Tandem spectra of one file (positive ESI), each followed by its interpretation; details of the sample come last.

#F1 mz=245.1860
strong (>30%): 86.0965 [C5H12N+]
medium (5-30%): 87.0998 95.0491 [C6H7O+] 99.0441 [C5H7O2+] 132.1022 [C6H14NO2+] 153.0911 [C9H13O2+ (loss of C3H12N2O)] 245.1859 [precursor]
weak (<5%): 109.0649 169.1224 199.1810 211.1331
Result: [M+H]+ of C12H24N2O3; a weak lead is Leucylleucine, CC(C)CC(N)C(=O)NC(CC(C)C)C(=O)O or something close to it. Retention time: 2.1 min.
Chance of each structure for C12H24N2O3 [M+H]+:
  53% Leucylleucine, CC(C)CC(N)C(=O)NC(CC(C)C)C(=O)O
  5% H-Leu-Ile-OH, CCC(C)C(NC(=O)C(N)CC(C)C)C(=O)O
  4% H-Ile-Leu-OH, CCC(C)C(N)C(=O)NC(CC(C)C)C(=O)O
  3% Isoleucylisoleucine, CCC(C)C(N)C(=O)NC(C(=O)O)C(C)CC
  35% not listed

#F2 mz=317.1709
strong (>30%): 138.0917 [C8H12NO+] 155.1180 [C8H15N2O+]
medium (5-30%): 69.0338 [C4H5O+] 72.0810 [C4H10N+] 84.0808 [C5H10N+] 85.0285 [C4H5O2+] 86.0965 [C5H12N+] 87.0441 [C4H7O2+] 95.0856 [C7H11+] 126.0916 [C7H12NO+] 127.0392 [C6H7O3+] 130.0867 [C6H12NO2+] 145.0500 [C6H9O4+] 156.1212 199.1810 [C11H23N2O+] 209.1286 [C11H17N2O2+] 227.1392 [C11H19N2O3+ (loss of C3H6O3)] 317.1696 [precursor]
Result: Tentative composition C14H25N2O6+. Retention time: 2.1 min.

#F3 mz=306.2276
strong (>30%): 84.0809 101.0599 [C5H9O2+] 125.0965 [C8H13O+] 143.1069 [C8H15O2+] 207.1383 [C13H19O2+ (loss of C2H13NO3)] 225.1488 [C13H21O3+ (loss of C2H11NO2)] 243.1591 [C13H23O4+ (loss of C2H9NO)]
medium (5-30%): 85.0647 [C5H9O+] 86.0963 87.0442 [C4H7O2+] 99.0439 [C5H7O2+] 107.0855 [C8H11+] 109.0648 [C7H9O+] 111.0806 [C7H11O+] 153.0908 [C9H13O2+] 167.1064 [C10H15O2+] 209.1284 289.1542
Result: Tentative composition C15H32NO5+. Retention time: 2.1 min.

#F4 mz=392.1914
strong (>30%): 149.0236 [C8H5O3+] 185.0812 [C9H13O4+]
medium (5-30%): 57.0703 [C4H9+] 71.0859 [C5H11+] 150.0267 153.0547 [C8H9O3+] 161.0597 [C10H9O2+] 162.0630 186.0845
weak (<5%): 70.0654 84.0809 86.0965 120.0810 125.0600 167.0340 [C8H7O4+] 170.0572 193.0864 194.0898
Result: Tentative composition C17H30NO9+. Retention time: 2.1 min.

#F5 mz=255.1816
strong (>30%): 70.0655 [C4H8N+] 112.0871 [C5H10N3+]
medium (5-30%): 89.0597 150.0915 [C9H12NO+] 167.0856 192.1022 195.1133 [C10H15N2O2+ (loss of C2H8N2)] 211.1079 228.1229 233.0107 255.1817 [precursor]
weak (<5%): 71.0688 101.0598 133.0862 168.1020 [C9H14NO2+ (loss of C3H9N3)] 176.0709 194.0822 239.1490
Result: Tentative composition C12H23N4O2+. Retention time: 2.1 min.

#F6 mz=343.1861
strong (>30%): 181.0498 [C9H9O4+] 343.1865 [precursor]
medium (5-30%): 70.0654 [C4H8N+] 72.0811 [C4H10N+] 81.0337 [C5H5O+] 84.0808 [C5H10N+] 85.0285 [C4H5O2+] 86.0965 [C5H12N+] 87.0441 [C4H7O2+] 89.0598 [C4H9O2+] 101.0597 [C5H9O2+] 116.0707 [C5H10NO2+] 133.0861 [C6H13O3+] 155.0706 [C8H11O3+] 182.0535 199.0607 [C9H11O5+] 325.1761 [C16H25N2O5+ (loss of H2O)] 327.2009
Result: Tentative composition C16H27N2O6+. A better scan would help confirm this. Retention time: 2.1 min.

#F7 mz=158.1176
strong (>30%): 97.0649 [C6H9O+ (loss of C2H7NO)] 158.1176 [precursor]
medium (5-30%): 55.0547 [C4H7+] 69.0702 [C5H9+ (loss of C3H7NO2)] 97.1012 [C7H13+ (loss of CH3NO2)] 106.9921 113.9639 125.0028 128.9510
weak (<5%): 55.9349 72.9374 78.9972 95.0856 [C7H11+ (loss of CH5NO2)] 97.0077 98.0682 131.9746 135.9458 140.1074 [C8H14NO+ (loss of H2O)]
Result: The ion is C8H16NO2+. A better scan would help confirm this. Retention time: 2.1 min.

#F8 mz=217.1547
strong (>30%): 86.0965 [C5H12N+] 107.0856 [C8H11+] 146.1178 [C7H16NO2+ (loss of C3H5NO)] 153.0911 [C9H13O2+ (loss of CH8N2O)] 183.1019
medium (5-30%): 93.0699 [C7H9+] 97.0649 [C6H9O+] 99.0441 [C5H7O2+] 109.1014 [C8H13+] 111.0806 [C7H11O+] 125.0601 [C7H9O2+ (loss of C3H12N2O)] 125.0964 [C8H13O+ (loss of C2H8N2O2)] 135.0807 [C9H11O+ (loss of CH10N2O2)] 155.1066 [C9H15O2+ (loss of CH6N2O)] 157.1336 [C8H17N2O+ (loss of C2H4O2)] 165.0910 181.0862 181.1226
Result: C10H21N2O3+; most likely C10H20N2O3 as [M+H]+. No structure assigned. Retention time: 2.1 min.

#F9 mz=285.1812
strong (>30%): 285.1809 [precursor]
medium (5-30%): 70.0655 [C4H8N+] 84.0809 [C5H10N+] 86.0964 [C5H12N+] 116.0708 [C5H10NO2+] 130.0655 [C9H8N+] 134.0966 [C9H12N+] 157.0608 [C6H9N2O3+] 197.1291 [C10H17N2O2+ (loss of C4H8O2)] 209.1173 [C12H17O3+ (loss of C2H8N2O)] 237.1596 [C13H21N2O2+ (loss of CH4O2)] 249.1600 [C14H21N2O2+ (loss of 2 H2O)] 267.1707 [C14H23N2O3+ (loss of H2O)]
weak (<5%): 111.0554 [C5H7N2O+] 130.0866 [C6H12NO2+] 143.1181 [C7H15N2O+] 155.1179 [C8H15N2O+] 219.1491 [C13H19N2O+ (loss of CH6O3)]
Result: Tentative composition C14H25N2O4+. A better scan would help confirm this. Retention time: 2.1 min.

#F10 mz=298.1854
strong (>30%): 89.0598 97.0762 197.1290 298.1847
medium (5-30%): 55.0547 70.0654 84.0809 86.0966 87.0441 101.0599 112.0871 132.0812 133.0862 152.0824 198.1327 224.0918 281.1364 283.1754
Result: Small ions: 133.0862 C6H13O3+, 112.0871 C5H10N3+, 101.0599 C5H9O2+, 97.0762 C5H9N2+, 89.0598 C4H9O2+, 87.0441 C4H7O2+, 86.0966 C5H12N+, 84.0809 C5H10N+, 70.0654 C4H8N+, 55.0547 C4H7+. Possible markers: 133.0862 (polyethylene glycol unit), 89.0598 (polyethylene glycol unit), 86.0966 (leucine or isoleucine immonium). Retention time: 2.2 min.

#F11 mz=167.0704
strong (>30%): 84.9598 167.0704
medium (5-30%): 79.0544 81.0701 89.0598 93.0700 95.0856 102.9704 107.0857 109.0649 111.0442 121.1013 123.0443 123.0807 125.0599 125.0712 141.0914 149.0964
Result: C9H11O3+; most likely C9H10O3 as [M+H]+. No structure assigned. Retention time: 2.2 min.

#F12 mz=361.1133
strong (>30%): 181.0498 [C9H9O4+]
medium (5-30%): 86.0965 87.0442 [C4H7O2+] 132.1023 165.0912 [C10H13O2+] 167.0704 [C9H11O3+] 182.0534
weak (<5%): 72.0811 84.0809 85.0285 [C4H5O2+] 137.0602 140.0471 155.0704 [C8H11O3+] 155.1182 183.1135 199.0606 [C9H11O5+] 201.1239 263.1026
Result: [M+H]+ of C15H20O10; a weak lead is COc1cc(C(=O)OCC2OC(O)C(O)C(O)C2O)cc(OC)c1O or something close to it. Retention time: 2.2 min.
Chance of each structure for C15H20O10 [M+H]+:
  29% COc1cc(C(=O)OCC2OC(O)C(O)C(O)C2O)cc(OC)c1O
  71% not listed

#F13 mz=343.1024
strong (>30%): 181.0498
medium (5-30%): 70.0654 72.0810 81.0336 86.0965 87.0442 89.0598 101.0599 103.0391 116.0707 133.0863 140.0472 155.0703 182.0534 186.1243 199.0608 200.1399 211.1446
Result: Neutral losses: C6H10O5 to 181.0498. Small ions: 155.0703 C8H11O3+, 133.0863 C6H13O3+, 116.0707 C5H10NO2+, 103.0391 C4H7O3+, 101.0599 C5H9O2+, 89.0598 C4H9O2+, 87.0442 C4H7O2+, 86.0965 C5H12N+, 81.0336 C5H5O+, 72.0810 C4H10N+, 70.0654 C4H8N+. Possible markers: 89.0598 (polyethylene glycol unit), 86.0965 (leucine or isoleucine immonium). Retention time: 2.2 min.

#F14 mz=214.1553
strong (>30%): 146.0927 [C5H12N3O2+ (loss of C5H8)] 214.1553 [precursor]
medium (5-30%): 69.0702 [C5H9+] 86.0601 [C4H8NO+] 87.0442 [C4H7O2+] 104.0707 [C4H10NO2+] 107.0493 [C7H7O+] 128.0821 [C5H10N3O+ (loss of C5H10O)] 147.0961 167.0705
weak (<5%): 60.0561 81.0701 127.1120 135.0808 163.0754 168.0738 195.1022 198.1495
Result: C10H20N3O2+; most likely C10H19N3O2 as [M+H]+. No structure assigned. Retention time: 2.2 min.
Chance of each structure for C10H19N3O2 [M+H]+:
  12% N-(3-carboxypropyl)-N-(3-methyl-2-butenyl) guanidine, CC(C)=CCN(CCCC(=O)O)C(=N)N
  6% CC(C)=CCNC(N)=NCCCC(=O)O
  4% CC(C)=CCOC(=O)CCCN=C(N)N (in silico)
  78% not listed

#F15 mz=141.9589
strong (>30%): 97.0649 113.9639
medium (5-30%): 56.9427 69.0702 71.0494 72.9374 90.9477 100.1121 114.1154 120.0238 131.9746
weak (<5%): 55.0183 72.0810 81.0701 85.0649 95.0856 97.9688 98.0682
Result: Probably not a sample metabolite as such: iron adduct ion, FeC3H4NO2+. Retention time: 2.2 min.

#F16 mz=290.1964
strong (>30%): 84.0810 [C5H10N+] 101.0599 [C5H9O2+] 129.1026 130.1058 174.0558 192.0660 209.1175 [C12H17O3+ (loss of C2H11NO2)] 237.1123 239.1282 245.1289 255.1240 274.1076 290.1971 [precursor]
medium (5-30%): 55.0547 [C4H7+] 72.0810 [C4H10N+] 118.0864 [C5H12NO2+] 167.1070 257.1387
Result: Tentative composition C14H28NO5+. Retention time: 2.2 min.

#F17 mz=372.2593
strong (>30%): 89.0598 [C4H9O2+] 133.0863 [C6H13O3+] 327.2014 [C14H31O8+ (loss of C2H7N)]
medium (5-30%): 70.0655 84.0810 86.0965 134.0896 177.1125 [C8H17O4+] 239.1491 [C10H23O6+] 274.1186 328.2048 372.2589 [precursor]
weak (<5%): 72.0811 87.0443 90.0631 120.0811 221.1388 283.1757 [C12H27O7+ (loss of C4H11NO)]
Result: C16H38NO8+; most likely C16H34O8 as [M+NH4]+. No structure assigned. Class: Organooxygen compounds. Retention time: 2.2 min.
Chance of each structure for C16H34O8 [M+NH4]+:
  30% CCOCCOCCOCCOCCOCCOCCOCCO
  5% CCC(O)COCCOCCOCCOCCOCCOCCO
  65% not listed

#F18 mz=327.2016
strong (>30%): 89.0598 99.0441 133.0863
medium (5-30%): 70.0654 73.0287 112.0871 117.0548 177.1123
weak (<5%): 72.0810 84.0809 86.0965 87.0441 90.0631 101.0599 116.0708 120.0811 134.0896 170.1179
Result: Small ions: 133.0863 C6H13O3+, 117.0548 C5H9O3+, 112.0871 C5H10N3+, 99.0441 C5H7O2+, 89.0598 C4H9O2+, 73.0287 C3H5O2+, 70.0654 C4H8N+. Possible markers: 133.0863 (polyethylene glycol unit), 89.0598 (polyethylene glycol unit), 70.0654 (proline immonium). Retention time: 2.2 min.

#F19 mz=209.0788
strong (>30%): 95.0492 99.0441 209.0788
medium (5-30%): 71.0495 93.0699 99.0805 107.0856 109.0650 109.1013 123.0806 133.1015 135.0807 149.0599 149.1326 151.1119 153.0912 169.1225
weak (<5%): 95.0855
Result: Small ions: 153.0912 C9H13O2+, 123.0806 C8H11O+, 109.1013 C8H13+, 109.0650 C7H9O+, 107.0856 C8H11+, 99.0805 C6H11O+, 99.0441 C5H7O2+, 95.0855 C7H11+, 95.0492 C6H7O+, 93.0699 C7H9+, 71.0495 C4H7O+. Retention time: 2.3 min.

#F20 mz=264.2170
strong (>30%): 183.1384 [C11H19O2+ (loss of C2H11NO2)] 201.1490 [C11H21O3+ (loss of C2H9NO)]
medium (5-30%): 70.0654 71.0495 [C4H7O+] 73.0651 [C4H9O+] 81.0700 [C6H9+] 84.0808 93.0700 [C7H9+] 95.0856 [C7H11+] 97.0649 [C6H9O+] 99.0805 [C6H11O+] 122.0714 137.1077 147.1169 [C11H15+] 165.1274 [C11H17O+ (loss of C2H13NO3)] 184.1419 202.1524 219.1591 [C11H23O4+ (loss of C2H7N)]
Result: C13H30NO4+; most likely C13H26O4 as [M+NH4]+. No structure assigned. Retention time: 2.3 min.

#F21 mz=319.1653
strong (>30%): 265.1435 [C15H21O4+ (loss of C2H2N2)] 319.1653 [precursor]
medium (5-30%): 55.0547 [C4H7+] 93.0698 [C7H9+] 95.0491 [C6H7O+] 99.0442 [C5H7O2+] 101.0598 [C5H9O2+] 167.1068 [C10H15O2+] 183.1019 [C10H15O3+] 203.0822 [C11H11N2O2+] 209.1177 [C12H17O3+] 219.1128 [C12H15N2O2+] 247.1325 [C15H19O3+ (loss of C2H4N2O)] 249.1488 [C15H21O3+ (loss of C2H2N2O)] 266.1468 267.1595 283.1544
weak (<5%): 109.0649 [C7H9O+]
Result: C17H23N2O4+; most likely C17H22N2O4 as [M+H]+. No structure assigned. A better scan would help confirm this. Retention time: 2.3 min.

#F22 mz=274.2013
strong (>30%): 95.0491 [C6H7O+] 153.0911 211.1332 [C12H19O3+ (loss of C2H9NO)]
medium (5-30%): 88.0757 95.0855 [C7H11+] 99.0441 [C5H7O2+] 109.0649 [C7H9O+] 135.0808 [C9H11O+] 141.0913 [C8H13O2+] 151.0755 151.1119 154.0944 169.1225 [C10H17O2+] 212.1366 216.1593 [C11H22NO3+ (loss of C3H6O)] 220.1181 241.1072 274.2010 [precursor]
Result: Tentative composition C14H28NO4+. Retention time: 2.3 min.

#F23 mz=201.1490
strong (>30%): 71.0494 [C4H7O+] 73.0650 [C4H9O+] 93.0700 [C7H9+] 95.0856 [C7H11+] 97.0649 [C6H9O+] 99.0805 [C6H11O+] 131.9745 183.1383 [C11H19O2+ (loss of H2O)] 184.1337
medium (5-30%): 81.0701 [C6H9+] 95.0492 [C6H7O+] 99.0441 [C5H7O2+] 105.0701 [C8H9+ (loss of C3H12O3)] 121.0650 [C8H9O+ (loss of C3H12O2)] 137.0964 [C9H13O+ (loss of C2H8O2)] 137.1328 [C10H17+ (loss of CH2O2 + H2O)] 159.9693 165.1273 [C11H17O+ (loss of 2 H2O)]
Result: C11H21O3+; most likely C11H20O3 as [M+H]+. No structure assigned. Retention time: 2.3 min.

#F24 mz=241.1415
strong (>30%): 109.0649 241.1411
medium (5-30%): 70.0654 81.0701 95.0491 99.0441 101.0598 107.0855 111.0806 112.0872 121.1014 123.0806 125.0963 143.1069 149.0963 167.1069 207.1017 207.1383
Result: Small ions: 167.1069 C10H15O2+, 143.1069 C8H15O2+, 112.0872 C5H10N3+, 107.0855 C8H11+, 101.0598 C5H9O2+, 99.0441 C5H7O2+, 95.0491 C6H7O+, 70.0654 C4H8N+. Possible markers: 70.0654 (proline immonium). Retention time: 2.3 min.

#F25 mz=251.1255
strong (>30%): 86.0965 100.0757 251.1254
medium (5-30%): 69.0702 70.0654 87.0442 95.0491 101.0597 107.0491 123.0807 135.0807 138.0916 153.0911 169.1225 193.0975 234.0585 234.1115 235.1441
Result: Small ions: 169.1225 C10H17O2+, 123.0807 C8H11O+, 101.0597 C5H9O2+, 100.0757 C5H10NO+, 95.0491 C6H7O+, 87.0442 C4H7O2+, 86.0965 C5H12N+, 70.0654 C4H8N+, 69.0702 C5H9+. Possible markers: 86.0965 (leucine or isoleucine immonium). Retention time: 2.3 min.

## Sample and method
Species: Homo sapiens
Instrument: Q Exactive
Study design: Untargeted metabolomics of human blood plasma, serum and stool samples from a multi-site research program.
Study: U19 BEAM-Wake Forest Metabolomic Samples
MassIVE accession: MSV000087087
